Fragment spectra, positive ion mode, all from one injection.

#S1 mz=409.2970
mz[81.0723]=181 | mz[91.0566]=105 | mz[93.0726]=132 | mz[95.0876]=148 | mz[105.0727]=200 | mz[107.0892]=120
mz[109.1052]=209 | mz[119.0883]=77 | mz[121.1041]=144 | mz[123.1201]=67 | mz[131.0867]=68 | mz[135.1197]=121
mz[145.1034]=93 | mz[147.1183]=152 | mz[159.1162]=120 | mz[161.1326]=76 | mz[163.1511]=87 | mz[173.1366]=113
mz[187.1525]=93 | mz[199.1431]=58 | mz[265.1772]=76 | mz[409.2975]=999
Tentative composition C24H41O5+. This scan alone may not settle the call. Some main peaks are unassigned, so the spectrum may be mixed. Eluted at 11.8 min.

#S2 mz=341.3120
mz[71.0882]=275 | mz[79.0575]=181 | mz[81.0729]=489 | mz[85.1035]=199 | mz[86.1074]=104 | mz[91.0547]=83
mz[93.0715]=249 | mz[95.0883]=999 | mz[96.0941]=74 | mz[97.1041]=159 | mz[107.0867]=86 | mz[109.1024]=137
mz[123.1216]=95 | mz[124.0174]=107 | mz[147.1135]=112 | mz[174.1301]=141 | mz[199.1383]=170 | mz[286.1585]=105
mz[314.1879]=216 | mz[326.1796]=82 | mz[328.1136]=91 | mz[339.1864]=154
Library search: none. No confident formula. Low-mass fragments fit 109.1024 C8H13+, 107.0867 C8H11+, 91.0547 C7H7+. Eluted at 11.4 min.

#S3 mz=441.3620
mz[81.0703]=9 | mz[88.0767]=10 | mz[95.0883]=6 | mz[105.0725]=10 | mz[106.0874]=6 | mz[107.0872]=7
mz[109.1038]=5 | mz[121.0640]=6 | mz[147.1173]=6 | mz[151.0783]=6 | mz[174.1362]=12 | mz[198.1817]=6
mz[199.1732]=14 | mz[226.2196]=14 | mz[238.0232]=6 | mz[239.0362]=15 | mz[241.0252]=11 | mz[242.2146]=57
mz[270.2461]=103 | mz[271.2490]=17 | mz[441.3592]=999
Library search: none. No confident formula. Low-mass fragments fit 147.1173 C11H15+, 106.0874 C4H12NO2+, 88.0767 C4H10NO+, 81.0703 C6H9+. Eluted at 12.0 min.

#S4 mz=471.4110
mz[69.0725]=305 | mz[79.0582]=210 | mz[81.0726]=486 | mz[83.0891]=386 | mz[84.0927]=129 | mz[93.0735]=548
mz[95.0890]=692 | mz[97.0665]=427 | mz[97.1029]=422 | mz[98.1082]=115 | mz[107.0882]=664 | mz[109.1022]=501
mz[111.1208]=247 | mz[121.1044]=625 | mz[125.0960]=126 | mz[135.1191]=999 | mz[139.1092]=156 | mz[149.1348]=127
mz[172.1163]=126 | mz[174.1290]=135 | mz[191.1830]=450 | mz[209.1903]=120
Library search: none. No confident formula. Low-mass fragments fit 174.1290 C12H16N+, 109.1022 C8H13+. Eluted at 12.4 min.

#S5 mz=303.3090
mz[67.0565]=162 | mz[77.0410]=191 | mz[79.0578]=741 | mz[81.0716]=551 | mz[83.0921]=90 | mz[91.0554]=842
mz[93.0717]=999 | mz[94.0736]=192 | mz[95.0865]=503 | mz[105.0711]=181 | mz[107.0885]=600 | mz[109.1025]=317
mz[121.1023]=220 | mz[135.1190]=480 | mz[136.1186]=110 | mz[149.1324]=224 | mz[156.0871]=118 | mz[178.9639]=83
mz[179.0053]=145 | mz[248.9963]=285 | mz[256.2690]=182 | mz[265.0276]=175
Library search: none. No confident formula. Low-mass fragments fit 95.0865 C7H11+, 91.0554 C7H7+. Eluted at 13.0 min.

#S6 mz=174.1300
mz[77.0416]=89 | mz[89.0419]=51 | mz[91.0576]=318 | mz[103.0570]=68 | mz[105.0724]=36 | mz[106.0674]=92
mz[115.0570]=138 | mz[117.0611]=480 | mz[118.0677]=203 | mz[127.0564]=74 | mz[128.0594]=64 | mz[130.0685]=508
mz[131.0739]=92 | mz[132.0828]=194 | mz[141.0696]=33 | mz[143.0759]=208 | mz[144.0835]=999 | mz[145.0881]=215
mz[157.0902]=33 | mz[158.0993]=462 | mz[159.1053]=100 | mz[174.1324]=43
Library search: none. No confident formula. Precursor loses C3H6 to 132.0828, C4H8 to 118.0677, C3H9N to 115.0570. Eluted at 12.1 min.

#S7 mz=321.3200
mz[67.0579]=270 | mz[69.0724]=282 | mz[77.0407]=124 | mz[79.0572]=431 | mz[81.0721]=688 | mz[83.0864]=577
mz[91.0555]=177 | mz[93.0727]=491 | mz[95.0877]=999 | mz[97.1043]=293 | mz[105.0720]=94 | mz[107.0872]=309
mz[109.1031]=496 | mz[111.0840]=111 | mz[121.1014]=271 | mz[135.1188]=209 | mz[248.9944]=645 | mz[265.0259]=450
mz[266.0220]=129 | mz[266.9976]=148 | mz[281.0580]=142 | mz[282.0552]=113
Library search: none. No confident formula. Low-mass fragments fit 121.1014 C9H13+, 91.0555 C7H7+, 83.0864 C6H11+. Eluted at 13.0 min.

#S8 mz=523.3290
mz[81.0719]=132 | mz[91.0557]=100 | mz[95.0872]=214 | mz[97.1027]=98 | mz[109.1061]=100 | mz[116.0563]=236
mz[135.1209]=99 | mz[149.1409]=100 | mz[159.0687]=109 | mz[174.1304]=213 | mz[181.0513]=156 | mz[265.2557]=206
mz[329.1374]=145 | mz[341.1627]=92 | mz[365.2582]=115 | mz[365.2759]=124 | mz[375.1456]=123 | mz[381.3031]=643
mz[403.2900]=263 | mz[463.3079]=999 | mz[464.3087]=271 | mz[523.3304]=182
Ion formula C27H48NaO8+; adduct and structure open. This scan alone may not settle the call. Eluted at 11.4 min.

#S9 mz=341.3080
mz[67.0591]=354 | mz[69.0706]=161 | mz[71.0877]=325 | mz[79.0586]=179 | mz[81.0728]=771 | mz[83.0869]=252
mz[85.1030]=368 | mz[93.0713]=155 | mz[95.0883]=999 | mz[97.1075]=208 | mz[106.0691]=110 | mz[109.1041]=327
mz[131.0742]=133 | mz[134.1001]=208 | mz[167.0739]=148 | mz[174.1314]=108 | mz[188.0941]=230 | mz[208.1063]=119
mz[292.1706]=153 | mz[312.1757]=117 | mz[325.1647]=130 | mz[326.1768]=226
Assigned ions: 93.0713 C7H9+, 83.0869 C6H11+, 69.0706 C5H9+. Tentative composition C21H41O3+. Some main peaks are unassigned, so the spectrum may be mixed. Eluted at 11.4 min.

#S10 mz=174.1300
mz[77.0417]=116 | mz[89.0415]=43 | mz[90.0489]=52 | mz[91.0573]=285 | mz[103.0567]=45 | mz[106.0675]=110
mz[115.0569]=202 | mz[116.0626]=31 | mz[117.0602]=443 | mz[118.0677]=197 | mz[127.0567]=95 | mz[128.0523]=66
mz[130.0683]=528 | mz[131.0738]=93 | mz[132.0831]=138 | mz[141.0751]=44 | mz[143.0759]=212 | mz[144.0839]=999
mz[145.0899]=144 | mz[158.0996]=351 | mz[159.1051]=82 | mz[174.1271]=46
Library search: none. No confident formula. Precursor loses C3H6 to 132.0831, C4H8 to 118.0677, C3H9N to 115.0569, C5H8 to 106.0675. Eluted at 12.5 min.

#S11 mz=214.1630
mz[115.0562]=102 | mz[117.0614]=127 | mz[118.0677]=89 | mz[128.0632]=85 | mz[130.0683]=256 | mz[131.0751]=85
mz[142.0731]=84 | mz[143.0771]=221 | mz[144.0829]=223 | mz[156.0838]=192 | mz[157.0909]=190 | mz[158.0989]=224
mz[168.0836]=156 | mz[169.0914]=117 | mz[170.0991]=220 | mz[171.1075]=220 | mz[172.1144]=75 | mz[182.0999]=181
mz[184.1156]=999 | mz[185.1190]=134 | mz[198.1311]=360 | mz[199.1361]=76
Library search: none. No confident formula. Precursor loses C4H8 to 158.0989. Eluted at 12.9 min.

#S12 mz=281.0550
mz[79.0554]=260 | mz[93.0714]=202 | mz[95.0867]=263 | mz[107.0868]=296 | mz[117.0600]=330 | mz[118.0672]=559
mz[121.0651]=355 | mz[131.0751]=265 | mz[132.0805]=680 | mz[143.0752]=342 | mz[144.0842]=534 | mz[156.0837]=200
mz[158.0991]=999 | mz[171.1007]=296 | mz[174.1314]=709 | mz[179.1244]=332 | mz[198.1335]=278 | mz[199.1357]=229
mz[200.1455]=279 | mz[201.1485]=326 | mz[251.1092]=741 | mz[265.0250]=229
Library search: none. No confident formula. Low-mass fragments fit 79.0554 C6H7+. Eluted at 11.3 min.

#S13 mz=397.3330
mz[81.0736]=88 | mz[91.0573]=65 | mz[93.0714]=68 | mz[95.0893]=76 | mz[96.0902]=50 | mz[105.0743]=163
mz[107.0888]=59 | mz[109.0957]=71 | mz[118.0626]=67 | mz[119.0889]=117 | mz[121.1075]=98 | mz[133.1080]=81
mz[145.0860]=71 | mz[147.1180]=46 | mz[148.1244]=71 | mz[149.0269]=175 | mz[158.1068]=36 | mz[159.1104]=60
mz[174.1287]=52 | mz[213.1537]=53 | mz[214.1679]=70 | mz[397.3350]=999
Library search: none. No confident formula. Low-mass fragments fit 174.1287 C12H16N+, 147.1180 C11H15+. Eluted at 12.1 min.

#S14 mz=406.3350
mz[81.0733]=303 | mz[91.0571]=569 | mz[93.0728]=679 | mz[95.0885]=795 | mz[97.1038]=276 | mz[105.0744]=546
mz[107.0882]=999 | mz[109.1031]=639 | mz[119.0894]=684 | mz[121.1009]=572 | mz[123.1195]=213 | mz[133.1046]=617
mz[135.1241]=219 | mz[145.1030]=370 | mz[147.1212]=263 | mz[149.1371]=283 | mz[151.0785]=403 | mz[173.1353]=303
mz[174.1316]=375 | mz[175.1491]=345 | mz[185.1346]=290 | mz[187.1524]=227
Assigned ions: 175.1491 C13H19+, 145.1030 C11H13+. Ion formula C25H44NO3+; adduct and structure open. Some main peaks are unassigned, so the spectrum may be mixed. Eluted at 11.6 min.

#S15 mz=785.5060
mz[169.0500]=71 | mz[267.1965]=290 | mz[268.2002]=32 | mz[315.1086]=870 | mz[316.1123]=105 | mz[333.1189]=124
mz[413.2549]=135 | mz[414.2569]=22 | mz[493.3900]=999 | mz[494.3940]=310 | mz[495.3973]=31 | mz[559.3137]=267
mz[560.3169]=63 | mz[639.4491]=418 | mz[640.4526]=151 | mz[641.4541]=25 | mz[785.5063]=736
Assigned ions: 267.1965 C16H27O3+, 169.0500 C8H9O4+. Likely CCCCCCCCCCCC(CC(=O)O)OC(=O)CC(CCCCCCCCCCC)OC1OC(C)C(O)C(O)C1OC1OC(C)C(O)C(O)C1O or a close isomer (C40H74O13, [M+Na]+). Class: Fatty Acyls. Eluted at 12.4 min.
Structure candidates for C40H74O13 [M+Na]+, most likely first: CCCCCCCCCCCC(CC(=O)O)OC(=O)CC(CCCCCCCCCCC)OC1OC(C)C(O)C(O)C1OC1OC(C)C(O)C(O)C1O 72% | none of these 28%

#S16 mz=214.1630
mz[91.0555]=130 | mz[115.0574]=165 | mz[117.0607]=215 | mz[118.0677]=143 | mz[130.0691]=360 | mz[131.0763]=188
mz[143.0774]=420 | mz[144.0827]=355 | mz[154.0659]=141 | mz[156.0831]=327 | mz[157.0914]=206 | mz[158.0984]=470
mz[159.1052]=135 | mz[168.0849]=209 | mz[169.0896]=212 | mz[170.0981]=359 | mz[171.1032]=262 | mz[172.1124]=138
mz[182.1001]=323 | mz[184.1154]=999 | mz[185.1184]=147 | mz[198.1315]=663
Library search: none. No confident formula. Eluted at 12.4 min.

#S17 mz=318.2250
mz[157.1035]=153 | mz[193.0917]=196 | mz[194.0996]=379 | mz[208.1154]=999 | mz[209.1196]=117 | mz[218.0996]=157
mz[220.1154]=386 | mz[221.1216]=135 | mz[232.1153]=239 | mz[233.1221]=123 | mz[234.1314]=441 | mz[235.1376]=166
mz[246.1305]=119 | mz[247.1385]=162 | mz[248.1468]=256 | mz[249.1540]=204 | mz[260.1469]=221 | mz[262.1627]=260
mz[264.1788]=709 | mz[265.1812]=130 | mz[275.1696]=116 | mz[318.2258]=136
Reads as calcium adduct ion (CaC17H32N3+). Eluted at 12.3 min.

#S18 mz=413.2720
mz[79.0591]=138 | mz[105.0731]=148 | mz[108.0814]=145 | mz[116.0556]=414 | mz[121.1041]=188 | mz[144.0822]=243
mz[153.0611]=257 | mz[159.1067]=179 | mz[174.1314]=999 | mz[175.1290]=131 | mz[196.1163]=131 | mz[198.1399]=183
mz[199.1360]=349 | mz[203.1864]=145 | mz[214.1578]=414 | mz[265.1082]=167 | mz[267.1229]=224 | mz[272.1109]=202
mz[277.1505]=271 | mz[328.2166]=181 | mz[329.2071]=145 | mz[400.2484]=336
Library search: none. No confident formula. Low-mass fragments fit 144.0822 C10H10N+, 108.0814 C7H10N+. Eluted at 12.7 min.

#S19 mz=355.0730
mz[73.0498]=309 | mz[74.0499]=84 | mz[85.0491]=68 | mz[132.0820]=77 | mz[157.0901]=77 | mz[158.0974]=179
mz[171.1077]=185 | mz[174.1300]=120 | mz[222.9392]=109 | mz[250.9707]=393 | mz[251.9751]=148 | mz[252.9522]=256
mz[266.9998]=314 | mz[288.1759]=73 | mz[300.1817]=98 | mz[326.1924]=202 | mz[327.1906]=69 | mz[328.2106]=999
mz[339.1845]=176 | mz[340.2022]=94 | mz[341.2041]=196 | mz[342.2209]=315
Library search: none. No confident formula. Low-mass fragments fit 132.0820 C9H10N+. Eluted at 12.2 min.

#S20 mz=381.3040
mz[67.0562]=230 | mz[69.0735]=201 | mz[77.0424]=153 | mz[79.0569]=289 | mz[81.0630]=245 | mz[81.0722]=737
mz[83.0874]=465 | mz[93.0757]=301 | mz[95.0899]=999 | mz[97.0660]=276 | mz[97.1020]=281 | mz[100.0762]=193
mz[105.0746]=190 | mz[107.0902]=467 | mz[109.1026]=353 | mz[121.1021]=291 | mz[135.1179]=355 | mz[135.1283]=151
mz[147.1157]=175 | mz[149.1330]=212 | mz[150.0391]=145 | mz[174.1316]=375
Assigned ions: 135.1179 C10H15+, 121.1021 C9H13+, 109.1026 C8H13+, 97.1020 C7H13+. Ion formula C23H41O4+; adduct and structure open. Some main peaks are unassigned, so the spectrum may be mixed. Eluted at 11.4 min.

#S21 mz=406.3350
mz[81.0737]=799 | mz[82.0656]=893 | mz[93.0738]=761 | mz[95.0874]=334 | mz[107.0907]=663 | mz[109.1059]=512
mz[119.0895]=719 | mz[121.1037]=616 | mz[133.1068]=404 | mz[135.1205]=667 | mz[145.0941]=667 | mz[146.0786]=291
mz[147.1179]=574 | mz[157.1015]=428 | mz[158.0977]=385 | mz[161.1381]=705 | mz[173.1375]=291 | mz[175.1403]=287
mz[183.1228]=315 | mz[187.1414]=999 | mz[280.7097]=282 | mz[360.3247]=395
Fragments: 158.0977 C11H12N+, 157.1015 C12H13+, 147.1179 C11H15+, 82.0656 C5H8N+. Ion formula C25H44NO3+; adduct and structure open. Some main peaks are unassigned, so the spectrum may be mixed. Eluted at 12.1 min.

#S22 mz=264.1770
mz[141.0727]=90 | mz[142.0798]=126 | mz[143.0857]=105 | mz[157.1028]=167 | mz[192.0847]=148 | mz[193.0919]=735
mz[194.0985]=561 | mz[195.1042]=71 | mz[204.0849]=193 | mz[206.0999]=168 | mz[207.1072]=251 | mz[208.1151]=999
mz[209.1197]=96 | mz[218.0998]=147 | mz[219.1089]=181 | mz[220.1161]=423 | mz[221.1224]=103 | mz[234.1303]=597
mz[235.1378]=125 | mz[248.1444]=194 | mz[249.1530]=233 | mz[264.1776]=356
Main product ions: 248.1444 C18H18N+, 234.1303 C17H16N+, 194.0985 C14H12N+, 157.1028 C12H13+, 143.0857 C11H11+. Likely formula C19H21N ([M+H]+, ion C19H22N+). Some main peaks are unassigned, so the spectrum may be mixed. Eluted at 12.3 min.

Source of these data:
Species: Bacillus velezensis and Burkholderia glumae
Mass spectrometer: Xevo G2 Q-Tof
Preparation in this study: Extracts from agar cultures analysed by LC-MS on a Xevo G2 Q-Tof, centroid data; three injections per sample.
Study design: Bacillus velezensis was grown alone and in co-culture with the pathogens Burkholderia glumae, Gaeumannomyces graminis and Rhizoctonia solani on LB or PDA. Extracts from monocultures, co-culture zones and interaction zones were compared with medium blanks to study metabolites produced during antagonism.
Treatment: co-culture with B. glumae
Setting: co-culture zone, pathogen side
Title: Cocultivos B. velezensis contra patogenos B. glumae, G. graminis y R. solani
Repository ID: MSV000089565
